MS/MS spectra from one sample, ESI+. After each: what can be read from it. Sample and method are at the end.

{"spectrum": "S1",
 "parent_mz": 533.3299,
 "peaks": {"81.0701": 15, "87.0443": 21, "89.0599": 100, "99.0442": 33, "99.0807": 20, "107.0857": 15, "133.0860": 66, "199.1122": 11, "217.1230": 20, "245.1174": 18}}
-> By mass alone: 133.0860 C6H13O3+, 107.0857 C8H11+, 99.0807 C6H11O+, 99.0442 C5H7O2+, 89.0599 C4H9O2+, 87.0443 C4H7O2+, 81.0701 C6H9+. Retention 8.3 min.

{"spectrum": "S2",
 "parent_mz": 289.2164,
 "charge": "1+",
 "peaks": {"95.0857": [40, "C7H11+"], "105.0337": [73, "C7H5O+"], "107.0857": [46, "C8H11+"], "119.0857": [41, "C9H11+"], "133.1014": [46, "C10H13+"], "145.1014": [76, "C11H13+"], "171.1170": [63, "C13H15+"], "183.1746": [76, "C12H23O+"], "271.1697": 100, "289.2164": [47, "precursor"]}}
-> Ion formula C19H29O2+; adduct and structure open. (p = 1.00). Retention 9.7 min.
Candidates for C19H28O2 [M+H]+, with the chance of each: Dehydroepiandrosterone, CC12CCC3C(CC=C4CC(O)CCC43C)C1CCC2=O, p=0.13; dodec-2-enyl benzoate, CCCCCCCCCC=CCOC(=O)c1ccccc1, p=0.03; cesputularin E, C=C1CCC2CCC=C(C(=O)CC(C)=CC(O)C1)C2(C)C, p=0.03; something else, p=0.81

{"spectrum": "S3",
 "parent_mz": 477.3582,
 "peaks": {"81.0701": [47, "C6H9+"], "89.0598": 52, "93.0700": [42, "C7H9+"], "95.0856": [56, "C7H11+"], "105.0700": [42, "C8H9+"], "107.0856": [48, "C8H11+"], "109.1013": [46, "C8H13+"], "119.0856": [60, "C9H11+"], "133.1018": [42, "C10H13+"], "159.1170": [100, "C12H15+"]}}
-> Likely formula C29H48O5 ([M+H]+, ion C29H49O5+). (p = 0.87). Retention 9.8 min.

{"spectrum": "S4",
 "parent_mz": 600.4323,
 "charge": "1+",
 "peaks": {"85.1014": 4, "89.0599": [24, "C4H9O2+"], "101.0599": [100, "C5H9O2+"], "117.0911": 4, "133.0861": [12, "C6H13O3+"], "159.1018": 2, "177.1124": 4}}
-> Likely formula C29H58O11 ([M+NH4]+, ion C29H62NO11+). (p = 0.84). Retention 9.9 min.

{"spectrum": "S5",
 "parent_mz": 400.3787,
 "peaks": {"89.0598": 37, "93.0700": [7, "C7H9+"], "121.0649": [54, "C8H9O+"], "133.0860": 19, "165.0912": 37, "209.1174": 10, "271.1543": 100, "311.2948": [61, "C20H39O2+ loss of C4H11NO"], "383.2796": 9, "400.3820": [21, "precursor"]}}
-> Tentative composition C24H50NO3+. (p = 0.73). Retention 10.6 min.
Candidates for C24H50NO3 [M]+, with the chance of each: 2-hydroxyethyl-dimethyl-(2-octadecanoyloxyethyl)azanium, CCCCCCCCCCCCCCCCCC(=O)OCC[N+](C)(C)CCO, p=0.27; something else, p=0.73

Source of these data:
Source given for the study: environmental samples
Mass spectrometer: Q Exactive
Preparation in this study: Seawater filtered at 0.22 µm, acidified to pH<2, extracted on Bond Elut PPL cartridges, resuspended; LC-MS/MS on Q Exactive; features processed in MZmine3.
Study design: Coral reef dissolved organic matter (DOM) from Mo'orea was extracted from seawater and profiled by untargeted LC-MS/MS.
Method: Q Exactive LC-MS/MS, PPL extract
Material: seawater DOM (PPL extract)
Setting: coral reef, Mo'orea
Title: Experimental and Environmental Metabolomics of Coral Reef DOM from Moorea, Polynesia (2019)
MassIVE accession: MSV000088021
